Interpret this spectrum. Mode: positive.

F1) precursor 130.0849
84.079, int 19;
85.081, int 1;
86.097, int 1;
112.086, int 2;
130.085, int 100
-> Losses from the precursor: CH2O2 to 84.079. Likely formula C6H11NO2 ([M+H]+, ion C6H12NO2+). (p = 0.80). Eluted at 19 s.

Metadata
Sample origin: Citrus sinensis
Mass spectrometer: maXis 4G
Preparation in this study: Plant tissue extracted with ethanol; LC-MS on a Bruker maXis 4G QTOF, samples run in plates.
Genotype: rootstock: Cleopatra Mandarin
Material: Leaf
Hlb disease rating: 3
Strain: Temple
Title: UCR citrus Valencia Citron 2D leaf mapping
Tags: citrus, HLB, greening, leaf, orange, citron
